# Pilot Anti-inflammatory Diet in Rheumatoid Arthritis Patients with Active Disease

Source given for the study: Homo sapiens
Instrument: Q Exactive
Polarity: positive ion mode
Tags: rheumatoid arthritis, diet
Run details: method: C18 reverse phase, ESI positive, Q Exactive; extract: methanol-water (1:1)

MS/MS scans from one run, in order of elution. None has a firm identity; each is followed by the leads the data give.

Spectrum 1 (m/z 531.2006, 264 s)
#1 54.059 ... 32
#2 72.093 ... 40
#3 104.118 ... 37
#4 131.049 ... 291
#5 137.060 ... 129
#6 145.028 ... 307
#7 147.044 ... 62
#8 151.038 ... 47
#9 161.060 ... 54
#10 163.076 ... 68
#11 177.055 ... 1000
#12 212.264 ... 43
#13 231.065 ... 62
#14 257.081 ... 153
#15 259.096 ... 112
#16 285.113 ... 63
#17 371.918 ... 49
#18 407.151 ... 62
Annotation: Ion C31H31O8+, likely [M+H]+ of C31H30O8; structure open.
Assigned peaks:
  407.151 C24H23O6+
  285.113 C17H17O4+
  259.096 C15H15O4+
  257.081 C15H13O4+
  231.065 C13H11O4+
  177.055 C10H9O3+
  163.076 C10H11O2+
  161.060 C10H9O2+
  151.038 C8H7O3+
  147.044 C9H7O2+
  145.028 C9H5O2+
  137.060 C8H9O2+
  131.049 C9H7O+

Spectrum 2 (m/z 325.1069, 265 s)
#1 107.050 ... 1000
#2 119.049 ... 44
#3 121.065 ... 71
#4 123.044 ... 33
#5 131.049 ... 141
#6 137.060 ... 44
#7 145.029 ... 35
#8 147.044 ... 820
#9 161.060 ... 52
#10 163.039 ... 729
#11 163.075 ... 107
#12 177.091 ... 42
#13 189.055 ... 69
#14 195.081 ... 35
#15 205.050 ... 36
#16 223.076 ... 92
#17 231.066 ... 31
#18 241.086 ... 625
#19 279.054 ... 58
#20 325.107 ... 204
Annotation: [M+H]+ of C19H16O5; a weak lead is O=C(C=Cc1ccc(O)cc1)CC(=O)C=Cc1ccc(O)c(O)c1 or something close to it.
Candidates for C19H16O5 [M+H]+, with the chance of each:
  O=C(C=Cc1ccc(O)cc1)CC(=O)C=Cc1ccc(O)c(O)c1, p=0.32
  O=C(C=Cc1ccccc1O)C=C(O)C=Cc1ccc(O)c(O)c1, p=0.06
  O=C(C=Cc1ccc(O)cc1)CC(=O)C=Cc1c(O)cccc1O, p=0.04
  something else, p=0.58
Assigned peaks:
  325.107 precursor
  241.086 C15H13O3+ (loss of C4H4O2)
  223.076 C15H11O2+
  189.055 C11H9O3+
  177.091 C11H13O2+
  163.075 C10H11O2+
  163.039 C9H7O3+
  161.060 C10H9O2+
  147.044 C9H7O2+
  137.060 C8H9O2+
  131.049 C9H7O+
  121.065 C8H9O+
  119.049 C8H7O+
  107.050 C7H7O+

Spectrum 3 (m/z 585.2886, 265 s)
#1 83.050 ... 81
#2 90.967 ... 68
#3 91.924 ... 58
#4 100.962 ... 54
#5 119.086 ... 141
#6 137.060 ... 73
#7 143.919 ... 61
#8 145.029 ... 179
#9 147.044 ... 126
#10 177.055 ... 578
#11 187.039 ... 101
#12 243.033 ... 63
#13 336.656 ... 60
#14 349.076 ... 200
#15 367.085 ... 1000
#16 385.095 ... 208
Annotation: Fragments with one fitting formula: 137.060 C8H9O2+, 119.086 C9H11+, 83.050 C5H7O+.

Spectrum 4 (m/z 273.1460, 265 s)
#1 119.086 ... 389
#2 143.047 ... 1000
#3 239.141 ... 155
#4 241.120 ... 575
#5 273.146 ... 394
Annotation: Ion formula probably C15H22NaO3+.
Assigned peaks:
  273.146 precursor
  241.120 C14H18NaO2+ (loss of CH4O)
  143.047 C8H8NaO+
  119.086 C9H11+

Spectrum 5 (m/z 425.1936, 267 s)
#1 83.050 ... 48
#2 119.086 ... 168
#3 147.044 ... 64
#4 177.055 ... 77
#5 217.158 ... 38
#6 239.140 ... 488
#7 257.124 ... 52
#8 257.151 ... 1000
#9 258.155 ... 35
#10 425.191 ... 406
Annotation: Ion formula probably C23H30NaO6+.
Assigned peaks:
  425.191 precursor
  257.151 C15H22NaO2+
  239.140 C15H20NaO+
  177.055 C10H9O3+
  147.044 C9H7O2+
  119.086 C9H11+
  83.050 C5H7O+

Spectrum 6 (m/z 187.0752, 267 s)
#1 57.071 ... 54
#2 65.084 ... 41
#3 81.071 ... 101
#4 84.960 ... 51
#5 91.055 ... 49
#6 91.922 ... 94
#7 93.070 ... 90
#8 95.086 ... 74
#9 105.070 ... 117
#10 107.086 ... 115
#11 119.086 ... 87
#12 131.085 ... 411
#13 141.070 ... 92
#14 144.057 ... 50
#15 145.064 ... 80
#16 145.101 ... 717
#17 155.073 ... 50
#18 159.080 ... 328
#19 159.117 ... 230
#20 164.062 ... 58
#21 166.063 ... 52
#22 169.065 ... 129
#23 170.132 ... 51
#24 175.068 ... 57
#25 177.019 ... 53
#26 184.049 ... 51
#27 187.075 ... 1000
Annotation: Composition C12H11O2+; not identified further.

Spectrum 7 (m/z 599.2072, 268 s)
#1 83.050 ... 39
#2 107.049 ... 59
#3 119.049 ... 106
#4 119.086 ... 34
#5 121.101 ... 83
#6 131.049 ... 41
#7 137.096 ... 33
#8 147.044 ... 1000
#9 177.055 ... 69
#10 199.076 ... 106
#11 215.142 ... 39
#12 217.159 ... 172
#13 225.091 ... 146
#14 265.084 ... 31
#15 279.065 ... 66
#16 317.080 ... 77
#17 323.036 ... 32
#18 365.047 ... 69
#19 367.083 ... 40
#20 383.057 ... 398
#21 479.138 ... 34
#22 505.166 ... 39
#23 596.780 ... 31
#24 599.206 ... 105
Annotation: Tentative formulas, best first: C38H31O7+ (94% of fragment height). The first would be C38H30O7 as [M+H]+. Under C38H31O7+: main product ions: 317.080 C20H13O4+, 279.065 C17H11O4+, 225.091 C15H13O2+, 199.076 C13H11O2+, 177.055 C10H9O3+, 147.044 C9H7O2+, 131.049 C9H7O+, 121.101 C9H13+, 119.049 C8H7O+, 107.049 C7H7O+.

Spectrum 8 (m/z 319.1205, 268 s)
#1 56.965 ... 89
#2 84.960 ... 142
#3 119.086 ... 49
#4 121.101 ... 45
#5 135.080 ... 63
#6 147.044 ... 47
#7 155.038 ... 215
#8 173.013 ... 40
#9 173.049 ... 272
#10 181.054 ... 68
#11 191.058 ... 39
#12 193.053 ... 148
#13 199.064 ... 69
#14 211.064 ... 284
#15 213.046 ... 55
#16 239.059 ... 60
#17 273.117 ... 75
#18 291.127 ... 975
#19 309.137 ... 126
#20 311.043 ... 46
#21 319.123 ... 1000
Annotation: Neutral losses: CO to 291.127. Tentative formulas, best first: C17H20ClN2O2+ (67% of fragment height). The first would be C17H19ClN2O2 as [M+H]+. Under C17H20ClN2O2+: fragment formulas: 291.127 C16H20ClN2O+, 239.059 C11H12ClN2O2+, 213.046 C14H10Cl+, 211.064 C10H12ClN2O+, 199.064 C9H12ClN2O+, 193.053 C10H10ClN2+, 191.058 C7H12ClN2O2+, 173.049 C7H10ClN2O+, 155.038 C7H8ClN2+, 147.044 C9H7O2+, 135.080 C9H11O+, 121.101 C9H13+, 119.086 C9H11+.

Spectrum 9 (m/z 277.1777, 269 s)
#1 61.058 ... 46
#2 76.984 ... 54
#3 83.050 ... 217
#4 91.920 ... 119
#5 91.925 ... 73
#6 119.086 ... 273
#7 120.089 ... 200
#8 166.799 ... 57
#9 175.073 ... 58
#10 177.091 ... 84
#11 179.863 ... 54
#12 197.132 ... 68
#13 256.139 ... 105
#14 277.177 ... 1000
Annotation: Fragments with one fitting formula: 83.050 C5H7O+.

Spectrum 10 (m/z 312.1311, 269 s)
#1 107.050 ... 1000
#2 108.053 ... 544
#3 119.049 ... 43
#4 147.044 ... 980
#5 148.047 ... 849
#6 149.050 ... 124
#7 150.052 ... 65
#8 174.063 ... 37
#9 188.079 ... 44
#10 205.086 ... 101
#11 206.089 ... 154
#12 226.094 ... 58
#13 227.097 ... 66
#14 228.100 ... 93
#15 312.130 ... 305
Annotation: Fragments with one fitting formula: 107.050 C7H7O+.

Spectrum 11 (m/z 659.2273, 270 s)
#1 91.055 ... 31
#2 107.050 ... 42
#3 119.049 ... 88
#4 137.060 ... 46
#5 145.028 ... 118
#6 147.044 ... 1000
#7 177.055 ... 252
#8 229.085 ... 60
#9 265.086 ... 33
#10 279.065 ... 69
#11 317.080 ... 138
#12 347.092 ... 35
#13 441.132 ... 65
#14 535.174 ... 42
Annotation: Tentative formulas, best first: C32H39N2O11S+ (97% of fragment height).

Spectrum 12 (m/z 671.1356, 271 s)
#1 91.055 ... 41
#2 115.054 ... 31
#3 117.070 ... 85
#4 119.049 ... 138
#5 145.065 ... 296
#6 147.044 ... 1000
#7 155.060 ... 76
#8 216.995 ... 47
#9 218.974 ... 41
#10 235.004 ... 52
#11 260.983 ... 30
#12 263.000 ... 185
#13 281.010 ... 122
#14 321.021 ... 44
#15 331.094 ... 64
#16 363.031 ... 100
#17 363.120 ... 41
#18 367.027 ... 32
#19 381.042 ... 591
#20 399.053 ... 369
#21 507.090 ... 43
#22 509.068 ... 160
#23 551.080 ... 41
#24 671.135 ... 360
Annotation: Fragments with one fitting formula: 117.070 C9H9+. Tentative formulas, best first: C30H27N2O16+ (100% of fragment height).

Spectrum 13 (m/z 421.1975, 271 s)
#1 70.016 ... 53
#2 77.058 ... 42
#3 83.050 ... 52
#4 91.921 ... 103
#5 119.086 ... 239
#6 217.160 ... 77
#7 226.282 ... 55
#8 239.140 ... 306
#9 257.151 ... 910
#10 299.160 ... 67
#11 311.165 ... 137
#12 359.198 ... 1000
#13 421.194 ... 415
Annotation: Fragments with one fitting formula: 119.086 C9H11+, 83.050 C5H7O+.

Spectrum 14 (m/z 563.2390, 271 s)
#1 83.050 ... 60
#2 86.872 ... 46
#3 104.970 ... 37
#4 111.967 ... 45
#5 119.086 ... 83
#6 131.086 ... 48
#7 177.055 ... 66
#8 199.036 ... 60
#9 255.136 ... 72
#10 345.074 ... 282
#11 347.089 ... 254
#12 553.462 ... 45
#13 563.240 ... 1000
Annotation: Fragments with one fitting formula: 131.086 C10H11+, 119.086 C9H11+, 83.050 C5H7O+.

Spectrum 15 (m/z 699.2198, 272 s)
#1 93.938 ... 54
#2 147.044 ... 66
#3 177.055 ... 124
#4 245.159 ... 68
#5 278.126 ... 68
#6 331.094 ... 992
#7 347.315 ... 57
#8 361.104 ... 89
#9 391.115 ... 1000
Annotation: [2M+Na]+ of C20H18O5, probably Demethoxycurcumin, COc1cc(C=CC(=O)CC(=O)C=Cc2ccc(O)cc2)ccc1O. Class: Diarylheptanoids. Another ion of the same compound would help confirm this.
Assigned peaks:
  391.115 C21H20NaO6+
  361.104 C20H18NaO5+
  331.094 C19H16NaO4+
  177.055 C10H9O3+ feruloyl acylium
  147.044 C9H7O2+ coumaroyl acylium

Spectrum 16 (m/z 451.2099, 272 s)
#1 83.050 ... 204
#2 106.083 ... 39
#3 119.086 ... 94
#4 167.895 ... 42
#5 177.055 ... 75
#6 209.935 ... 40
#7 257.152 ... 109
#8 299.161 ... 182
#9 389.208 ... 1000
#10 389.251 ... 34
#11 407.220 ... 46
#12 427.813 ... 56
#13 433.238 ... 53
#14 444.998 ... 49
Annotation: Ion formula probably C25H32NaO6+.
Assigned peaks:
  407.220 C24H32NaO4+ (loss of CO2)
  389.208 C24H30NaO3+ (loss of CH2O3)
  299.161 C17H24NaO3+
  257.152 C15H22NaO2+
  177.055 C10H9O3+
  119.086 C9H11+
  83.050 C5H7O+
